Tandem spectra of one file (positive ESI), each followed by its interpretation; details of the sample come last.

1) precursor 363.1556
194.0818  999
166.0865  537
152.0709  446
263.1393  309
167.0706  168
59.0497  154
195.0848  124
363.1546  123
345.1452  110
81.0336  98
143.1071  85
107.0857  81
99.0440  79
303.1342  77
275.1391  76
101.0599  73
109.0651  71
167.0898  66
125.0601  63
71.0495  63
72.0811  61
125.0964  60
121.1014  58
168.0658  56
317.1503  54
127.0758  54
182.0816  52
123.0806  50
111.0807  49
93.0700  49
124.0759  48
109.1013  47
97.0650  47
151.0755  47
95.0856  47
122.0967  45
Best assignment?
Ion C18H23N2O6+, likely [M+H]+ of C18H22N2O6; structure open. This scan alone may not settle the call. (p = 0.78). tR 165 s.
Annotated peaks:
  59.0497 = C3H7O+
  71.0495 = C4H7O+
  72.0811 = C4H10N+
  81.0336 = C5H5O+
  93.0700 = C7H9+
  95.0856 = C7H11+
  97.0650 = C6H9O+
  99.0440 = C5H7O2+
  101.0599 = C5H9O2+
  107.0857 = C8H11+
  109.0651 = C7H9O+
  109.1013 = C8H13+
  111.0807 = C7H11O+
  121.1014 = C9H13+
  122.0967 = C8H12N+
  123.0806 = C8H11O+
  124.0759 = C7H10NO+
  125.0601 = C7H9O2+
  125.0964 = C8H13O+
  127.0758 = C7H11O2+
  143.1071 = C8H15O2+
  151.0755 = C9H11O2+
  152.0709 = C8H10NO2+
  166.0865 = C9H12NO2+
  167.0706 = C9H11O3+
  168.0658 = C8H10NO3+
  182.0816 = C9H12NO3+
  194.0818 = C10H12NO3+
  263.1393 = C14H19N2O3+
  275.1391 = C15H19N2O3+
  303.1342 = C16H19N2O4+
  317.1503 = C17H21N2O4+
  345.1452 = C18H21N2O5+
  363.1546 = C18H23N2O6+ (precursor)

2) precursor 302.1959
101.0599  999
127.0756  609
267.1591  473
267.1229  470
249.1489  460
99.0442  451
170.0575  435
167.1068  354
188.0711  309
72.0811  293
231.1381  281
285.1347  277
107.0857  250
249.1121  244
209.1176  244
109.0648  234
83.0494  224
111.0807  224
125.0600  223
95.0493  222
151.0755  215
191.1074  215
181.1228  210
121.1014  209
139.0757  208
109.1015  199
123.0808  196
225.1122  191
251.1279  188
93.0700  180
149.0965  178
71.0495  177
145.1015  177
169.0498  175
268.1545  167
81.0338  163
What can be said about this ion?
Best ion formula, uncertain: C15H28NO5+. (p = 0.65). tR 166 s.
Annotated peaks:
  71.0495 = C4H7O+
  81.0338 = C5H5O+
  83.0494 = C5H7O+
  93.0700 = C7H9+
  95.0493 = C6H7O+
  99.0442 = C5H7O2+
  101.0599 = C5H9O2+
  107.0857 = C8H11+
  109.0648 = C7H9O+
  109.1015 = C8H13+
  111.0807 = C7H11O+
  121.1014 = C9H13+
  123.0808 = C8H11O+
  125.0600 = C7H9O2+
  127.0756 = C7H11O2+
  139.0757 = C8H11O2+
  145.1015 = C11H13+
  149.0965 = C10H13O+
  151.0755 = C9H11O2+
  167.1068 = C10H15O2+
  170.0575 = C8H10O4+•
  181.1228 = C11H17O2+
  191.1074 = C12H15O2+
  209.1176 = C12H17O3+
  225.1122 = C12H17O4+
  231.1381 = C15H19O2+
  249.1489 = C15H21O3+
  267.1591 = C15H23O4+
  268.1545 = C14H22NO4+

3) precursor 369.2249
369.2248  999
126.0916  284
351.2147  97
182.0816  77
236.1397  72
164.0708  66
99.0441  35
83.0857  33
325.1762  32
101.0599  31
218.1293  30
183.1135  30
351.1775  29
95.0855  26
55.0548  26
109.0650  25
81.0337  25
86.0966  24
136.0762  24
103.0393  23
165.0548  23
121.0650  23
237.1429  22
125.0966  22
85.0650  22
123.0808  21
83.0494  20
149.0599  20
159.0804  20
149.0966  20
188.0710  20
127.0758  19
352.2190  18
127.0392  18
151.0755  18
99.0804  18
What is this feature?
Best ion formula, uncertain: C18H34NaO6+. This scan alone may not settle the call. tR 166 s.

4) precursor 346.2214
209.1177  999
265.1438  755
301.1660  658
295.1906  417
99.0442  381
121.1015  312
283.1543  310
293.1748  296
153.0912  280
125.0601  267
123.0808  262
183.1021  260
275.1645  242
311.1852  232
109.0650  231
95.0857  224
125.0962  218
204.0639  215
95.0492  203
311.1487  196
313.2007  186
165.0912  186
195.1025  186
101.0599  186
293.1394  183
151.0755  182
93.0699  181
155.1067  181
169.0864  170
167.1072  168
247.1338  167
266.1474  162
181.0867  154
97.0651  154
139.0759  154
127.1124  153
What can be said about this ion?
Ion C17H32NO6+, likely [M+NH4]+ of C17H28O6; structure open. (p = 0.78). tR 167 s.
Annotated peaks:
  93.0699 = C7H9+
  95.0492 = C6H7O+
  95.0857 = C7H11+
  97.0651 = C6H9O+
  99.0442 = C5H7O2+
  101.0599 = C5H9O2+
  109.0650 = C7H9O+
  121.1015 = C9H13+
  123.0808 = C8H11O+
  125.0601 = C7H9O2+
  125.0962 = C8H13O+
  127.1124 = C8H15O+
  139.0759 = C8H11O2+
  151.0755 = C9H11O2+
  153.0912 = C9H13O2+
  155.1067 = C9H15O2+
  165.0912 = C10H13O2+
  167.1072 = C10H15O2+
  169.0864 = C9H13O3+
  181.0867 = C10H13O3+
  183.1021 = C10H15O3+
  247.1338 = C15H19O3+
  265.1438 = C15H21O4+
  275.1645 = C17H23O3+
  283.1543 = C15H23O5+
  293.1748 = C17H25O4+
  301.1660 = C15H25O6+
  311.1852 = C17H27O5+

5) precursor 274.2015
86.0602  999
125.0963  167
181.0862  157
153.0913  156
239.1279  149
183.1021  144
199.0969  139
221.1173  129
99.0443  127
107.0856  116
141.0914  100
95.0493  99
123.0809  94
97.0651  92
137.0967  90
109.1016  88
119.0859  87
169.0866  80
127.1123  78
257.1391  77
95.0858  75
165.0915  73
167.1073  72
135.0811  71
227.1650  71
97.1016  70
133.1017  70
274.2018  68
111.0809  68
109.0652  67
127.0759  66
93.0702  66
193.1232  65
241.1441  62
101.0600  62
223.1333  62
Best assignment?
Best ion formula, uncertain: C14H28NO4+. This scan alone may not settle the call. (p = 0.80). tR 169 s.
Annotated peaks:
  93.0702 = C7H9+
  95.0493 = C6H7O+
  95.0858 = C7H11+
  97.0651 = C6H9O+
  97.1016 = C7H13+
  99.0443 = C5H7O2+
  101.0600 = C5H9O2+
  107.0856 = C8H11+
  109.0652 = C7H9O+
  109.1016 = C8H13+
  111.0809 = C7H11O+
  119.0859 = C9H11+
  123.0809 = C8H11O+
  125.0963 = C8H13O+
  127.0759 = C7H11O2+
  127.1123 = C8H15O+
  133.1017 = C10H13+
  135.0811 = C9H11O+
  137.0967 = C9H13O+
  141.0914 = C8H13O2+
  193.1232 = C12H17O2+
  227.1650 = C13H23O3+
  274.2018 = C14H28NO4+ (precursor)

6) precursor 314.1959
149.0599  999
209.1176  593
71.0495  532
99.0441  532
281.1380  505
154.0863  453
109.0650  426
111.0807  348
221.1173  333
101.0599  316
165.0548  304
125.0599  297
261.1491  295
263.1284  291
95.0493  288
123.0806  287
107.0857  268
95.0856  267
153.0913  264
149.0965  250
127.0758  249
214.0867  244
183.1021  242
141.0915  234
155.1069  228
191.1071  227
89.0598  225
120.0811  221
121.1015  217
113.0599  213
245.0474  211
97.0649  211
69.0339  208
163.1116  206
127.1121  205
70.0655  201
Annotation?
Best ion formula, uncertain: C16H28NO5+. (p = 0.85). tR 169 s.
Annotated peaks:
  69.0339 = C4H5O+
  71.0495 = C4H7O+
  89.0598 = C4H9O2+
  95.0493 = C6H7O+
  95.0856 = C7H11+
  97.0649 = C6H9O+
  99.0441 = C5H7O2+
  101.0599 = C5H9O2+
  107.0857 = C8H11+
  109.0650 = C7H9O+
  111.0807 = C7H11O+
  113.0599 = C6H9O2+
  121.1015 = C9H13+
  123.0806 = C8H11O+
  125.0599 = C7H9O2+
  127.0758 = C7H11O2+
  127.1121 = C8H15O+
  141.0915 = C8H13O2+
  149.0599 = C9H9O2+
  149.0965 = C10H13O+
  153.0913 = C9H13O2+
  154.0863 = C8H12NO2+
  155.1069 = C9H15O2+
  163.1116 = C11H15O+
  165.0548 = C9H9O3+
  183.1021 = C10H15O3+
  209.1176 = C12H17O3+
  221.1173 = C13H17O3+
  261.1491 = C16H21O3+

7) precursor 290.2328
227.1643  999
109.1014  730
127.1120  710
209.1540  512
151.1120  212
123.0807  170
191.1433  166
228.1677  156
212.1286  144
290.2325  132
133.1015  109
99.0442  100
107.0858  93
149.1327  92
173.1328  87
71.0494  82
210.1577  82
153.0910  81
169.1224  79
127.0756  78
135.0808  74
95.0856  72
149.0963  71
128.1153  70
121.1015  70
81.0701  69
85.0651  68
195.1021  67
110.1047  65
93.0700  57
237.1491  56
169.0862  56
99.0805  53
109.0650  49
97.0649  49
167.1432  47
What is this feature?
Ion C15H32NO4+, likely [M+NH4]+ of C15H28O4; structure open. (p = 0.85). tR 171 s.
Annotated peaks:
  71.0494 = C4H7O+
  81.0701 = C6H9+
  85.0651 = C5H9O+
  93.0700 = C7H9+
  95.0856 = C7H11+
  97.0649 = C6H9O+
  99.0442 = C5H7O2+
  99.0805 = C6H11O+
  107.0858 = C8H11+
  109.0650 = C7H9O+
  109.1014 = C8H13+
  121.1015 = C9H13+
  123.0807 = C8H11O+
  127.0756 = C7H11O2+
  127.1120 = C8H15O+
  133.1015 = C10H13+
  135.0808 = C9H11O+
  149.0963 = C10H13O+
  149.1327 = C11H17+
  151.1120 = C10H15O+
  153.0910 = C9H13O2+
  173.1328 = C13H17+
  191.1433 = C13H19O+
  209.1540 = C13H21O2+
  227.1643 = C13H23O3+
  290.2325 = C15H32NO4+ (precursor)

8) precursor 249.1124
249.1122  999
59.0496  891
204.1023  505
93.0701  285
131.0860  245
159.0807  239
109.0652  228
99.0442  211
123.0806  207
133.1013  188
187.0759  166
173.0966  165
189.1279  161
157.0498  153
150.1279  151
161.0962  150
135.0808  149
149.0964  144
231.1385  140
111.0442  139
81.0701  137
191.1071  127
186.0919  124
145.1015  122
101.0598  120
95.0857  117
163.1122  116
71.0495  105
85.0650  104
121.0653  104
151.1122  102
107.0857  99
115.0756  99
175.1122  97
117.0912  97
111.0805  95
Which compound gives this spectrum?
Composition C14H17O4+; not identified further. This scan alone may not settle the call. (p = 0.98). tR 171 s.
Annotated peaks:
  59.0496 = C3H7O+
  71.0495 = C4H7O+
  81.0701 = C6H9+
  85.0650 = C5H9O+
  93.0701 = C7H9+
  95.0857 = C7H11+
  99.0442 = C5H7O2+
  101.0598 = C5H9O2+
  107.0857 = C8H11+
  109.0652 = C7H9O+
  111.0442 = C6H7O2+
  111.0805 = C7H11O+
  115.0756 = C6H11O2+
  117.0912 = C6H13O2+
  121.0653 = C8H9O+
  123.0806 = C8H11O+
  131.0860 = C10H11+
  133.1013 = C10H13+
  135.0808 = C9H11O+
  145.1015 = C11H13+
  149.0964 = C10H13O+
  151.1122 = C10H15O+
  157.0498 = C7H9O4+
  159.0807 = C11H11O+
  161.0962 = C11H13O+
  163.1122 = C11H15O+
  173.0966 = C12H13O+
  175.1122 = C12H15O+
  187.0759 = C12H11O2+
  191.1071 = C12H15O2+
  249.1122 = C14H17O4+ (precursor)

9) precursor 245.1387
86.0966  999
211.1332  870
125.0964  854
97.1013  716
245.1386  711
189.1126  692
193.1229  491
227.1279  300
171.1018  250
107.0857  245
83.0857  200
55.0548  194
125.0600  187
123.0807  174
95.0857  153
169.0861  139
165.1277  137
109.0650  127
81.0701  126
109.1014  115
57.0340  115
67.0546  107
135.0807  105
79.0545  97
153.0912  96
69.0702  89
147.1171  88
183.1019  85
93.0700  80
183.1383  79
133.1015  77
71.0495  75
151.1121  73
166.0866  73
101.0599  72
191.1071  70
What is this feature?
Precursor loses H2O to 227.1279, C6H10O5 to 83.0857. By mass alone: 171.1018 C9H15O3+, 165.1277 C11H17O+, 151.1121 C10H15O+, 125.0964 C8H13O+, 125.0600 C7H9O2+, 123.0807 C8H11O+, 109.1014 C8H13+, 109.0650 C7H9O+, 107.0857 C8H11+, 101.0599 C5H9O2+, 97.1013 C7H13+, 95.0857 C7H11+, 93.0700 C7H9+, 86.0966 C5H12N+, 83.0857 C6H11+, 81.0701 C6H9+, 79.0545 C6H7+, 71.0495 C4H7O+, 69.0702 C5H9+, 67.0546 C5H7+, 57.0340 C3H5O+, 55.0548 C4H7+. No formula scored well. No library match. tR 172 s.

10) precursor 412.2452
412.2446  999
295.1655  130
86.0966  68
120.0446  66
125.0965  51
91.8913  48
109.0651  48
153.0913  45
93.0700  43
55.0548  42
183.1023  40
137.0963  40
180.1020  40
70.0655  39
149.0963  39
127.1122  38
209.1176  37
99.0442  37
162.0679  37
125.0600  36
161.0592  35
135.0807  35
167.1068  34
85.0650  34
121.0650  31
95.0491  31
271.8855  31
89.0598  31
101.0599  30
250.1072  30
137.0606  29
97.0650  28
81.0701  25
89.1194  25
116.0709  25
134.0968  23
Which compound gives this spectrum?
By mass alone: 149.0963 C10H13O+, 137.0963 C9H13O+, 135.0807 C9H11O+, 134.0968 C9H12N+, 127.1122 C8H15O+, 125.0965 C8H13O+, 125.0600 C7H9O2+, 121.0650 C8H9O+, 116.0709 C5H10NO2+, 109.0651 C7H9O+, 101.0599 C5H9O2+, 99.0442 C5H7O2+, 97.0650 C6H9O+, 95.0491 C6H7O+, 93.0700 C7H9+, 89.0598 C4H9O2+, 86.0966 C5H12N+, 85.0650 C5H9O+, 81.0701 C6H9+, 70.0655 C4H8N+, 55.0548 C4H7+. No formula scored well. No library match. tR 173 s.

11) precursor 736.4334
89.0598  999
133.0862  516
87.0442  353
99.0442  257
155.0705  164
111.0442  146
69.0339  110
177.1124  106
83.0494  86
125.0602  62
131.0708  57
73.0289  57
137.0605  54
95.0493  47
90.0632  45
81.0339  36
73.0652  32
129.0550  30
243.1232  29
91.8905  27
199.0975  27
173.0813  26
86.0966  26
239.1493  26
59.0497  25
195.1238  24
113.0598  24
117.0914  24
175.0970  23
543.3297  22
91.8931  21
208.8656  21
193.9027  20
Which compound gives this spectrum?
Ion C32H66NO17+, likely [M+NH4]+ of C32H62O17; structure open. (p = 0.88). tR 173 s.
Structure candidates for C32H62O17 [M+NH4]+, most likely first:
  OCCOCCOCCOCCOCCOCCOCCOC1COC2C(OCCOCCOCCOCCOCCOCCO)COC12 (in silico): 0.12
  none of these: 0.88
Annotated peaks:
  69.0339 = C4H5O+
  73.0289 = C3H5O2+
  83.0494 = C5H7O+
  87.0442 = C4H7O2+
  89.0598 = C4H9O2+
  95.0493 = C6H7O+
  99.0442 = C5H7O2+
  111.0442 = C6H7O2+
  125.0602 = C7H9O2+
  131.0708 = C6H11O3+
  133.0862 = C6H13O3+
  137.0605 = C8H9O2+
  155.0705 = C8H11O3+
  177.1124 = C8H17O4+

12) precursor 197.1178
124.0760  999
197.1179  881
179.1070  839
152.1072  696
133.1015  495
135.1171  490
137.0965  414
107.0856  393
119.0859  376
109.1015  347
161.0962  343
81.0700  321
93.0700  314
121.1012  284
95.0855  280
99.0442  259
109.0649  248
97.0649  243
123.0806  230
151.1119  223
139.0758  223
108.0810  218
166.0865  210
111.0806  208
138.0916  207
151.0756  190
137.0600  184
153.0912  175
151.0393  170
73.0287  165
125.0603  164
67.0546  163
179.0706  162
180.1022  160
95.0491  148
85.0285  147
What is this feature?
Composition C11H17O3+; not identified further. (p = 0.92). tR 174 s.
Structure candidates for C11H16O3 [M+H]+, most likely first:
  Loliolide, CC1(C)CC(O)CC2(C)OC(=O)C=C12: 0.19
  none of these: 0.81
Annotated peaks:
  67.0546 = C5H7+
  73.0287 = C3H5O2+
  81.0700 = C6H9+
  85.0285 = C4H5O2+
  93.0700 = C7H9+
  95.0491 = C6H7O+
  95.0855 = C7H11+
  97.0649 = C6H9O+
  99.0442 = C5H7O2+
  107.0856 = C8H11+
  109.0649 = C7H9O+
  109.1015 = C8H13+
  111.0806 = C7H11O+
  119.0859 = C9H11+
  121.1012 = C9H13+
  123.0806 = C8H11O+
  125.0603 = C7H9O2+
  133.1015 = C10H13+
  135.1171 = C10H15+
  137.0600 = C8H9O2+
  137.0965 = C9H13O+
  139.0758 = C8H11O2+
  151.0756 = C9H11O2+
  151.1119 = C10H15O+
  153.0912 = C9H13O2+
  161.0962 = C11H13O+
  179.1070 = C11H15O2+
  197.1179 = C11H17O3+ (precursor)

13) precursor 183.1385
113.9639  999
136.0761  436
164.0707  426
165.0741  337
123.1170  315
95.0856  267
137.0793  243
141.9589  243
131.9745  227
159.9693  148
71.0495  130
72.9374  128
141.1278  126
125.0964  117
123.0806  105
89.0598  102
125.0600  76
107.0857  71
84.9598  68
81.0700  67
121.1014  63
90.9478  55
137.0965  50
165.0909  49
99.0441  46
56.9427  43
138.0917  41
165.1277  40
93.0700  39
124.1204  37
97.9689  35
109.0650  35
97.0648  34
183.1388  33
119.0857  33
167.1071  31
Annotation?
Ion C11H19O2+, likely [M+H]+ of C11H18O2; structure open. Much of the strong signal is not assigned to this ion. tR 174 s.

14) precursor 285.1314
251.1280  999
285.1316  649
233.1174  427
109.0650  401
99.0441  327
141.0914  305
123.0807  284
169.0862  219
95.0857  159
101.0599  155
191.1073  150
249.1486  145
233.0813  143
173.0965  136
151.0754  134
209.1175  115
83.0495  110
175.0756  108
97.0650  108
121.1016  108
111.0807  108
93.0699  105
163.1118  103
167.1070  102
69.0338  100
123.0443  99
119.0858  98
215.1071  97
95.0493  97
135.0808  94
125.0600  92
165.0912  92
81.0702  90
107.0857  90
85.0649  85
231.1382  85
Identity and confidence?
Composition C12H22NaO6+; not identified further. This ion alone may not settle the call. (p = 0.92). tR 174 s.
Annotated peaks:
  69.0338 = C4H5O+
  81.0702 = C6H9+
  83.0495 = C5H7O+
  85.0649 = C5H9O+
  93.0699 = C7H9+
  95.0493 = C6H7O+
  95.0857 = C7H11+
  97.0650 = C6H9O+
  99.0441 = C5H7O2+
  101.0599 = C5H9O2+
  107.0857 = C8H11+
  109.0650 = C7H9O+
  111.0807 = C7H11O+
  119.0858 = C9H11+
  121.1016 = C9H13+
  123.0443 = C7H7O2+
  123.0807 = C8H11O+
  125.0600 = C7H9O2+
  135.0808 = C9H11O+
  141.0914 = C8H13O2+
  151.0754 = C9H11O2+
  163.1118 = C11H15O+
  165.0912 = C10H13O2+
  167.1070 = C10H15O2+
  169.0862 = C9H13O3+
  175.0756 = C11H11O2+
  191.1073 = C12H15O2+
  209.1175 = C12H17O3+
  285.1316 = C12H22NaO6+ (precursor)

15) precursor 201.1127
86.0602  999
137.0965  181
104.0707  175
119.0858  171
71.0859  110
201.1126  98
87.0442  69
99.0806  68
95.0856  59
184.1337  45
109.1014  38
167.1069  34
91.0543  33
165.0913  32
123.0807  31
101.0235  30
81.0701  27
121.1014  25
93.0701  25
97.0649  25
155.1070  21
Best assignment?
Ion C10H17O4+, likely [M+H]+ of C10H16O4; structure open. Much of the strong signal is not assigned to this ion. tR 176 s.

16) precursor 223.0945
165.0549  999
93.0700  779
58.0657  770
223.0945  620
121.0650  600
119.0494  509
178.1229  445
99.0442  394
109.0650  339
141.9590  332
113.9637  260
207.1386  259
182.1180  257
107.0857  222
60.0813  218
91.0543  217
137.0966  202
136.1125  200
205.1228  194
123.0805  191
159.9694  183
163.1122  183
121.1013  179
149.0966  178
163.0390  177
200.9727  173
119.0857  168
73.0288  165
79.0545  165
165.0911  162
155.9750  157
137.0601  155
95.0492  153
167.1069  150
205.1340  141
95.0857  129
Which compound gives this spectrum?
Ion C10H16NaO4+, likely [M+Na]+ of C10H16O4; structure open. (p = 0.94). tR 177 s.
Annotated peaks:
  73.0288 = C3H5O2+
  79.0545 = C6H7+
  91.0543 = C7H7+
  93.0700 = C7H9+
  95.0492 = C6H7O+
  95.0857 = C7H11+
  99.0442 = C5H7O2+
  107.0857 = C8H11+
  109.0650 = C7H9O+
  119.0494 = C8H7O+
  119.0857 = C9H11+
  121.0650 = C8H9O+
  121.1013 = C9H13+
  123.0805 = C8H11O+
  137.0601 = C8H9O2+
  137.0966 = C9H13O+
  149.0966 = C10H13O+
  165.0911 = C10H13O2+
  223.0945 = C10H16NaO4+ (precursor)

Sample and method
Organism or sample type: Homo sapiens
MS platform: Q Exactive
Study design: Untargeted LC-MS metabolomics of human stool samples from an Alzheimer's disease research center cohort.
This injection: material: stool
Dataset: U19 Stanford ADRC Samples
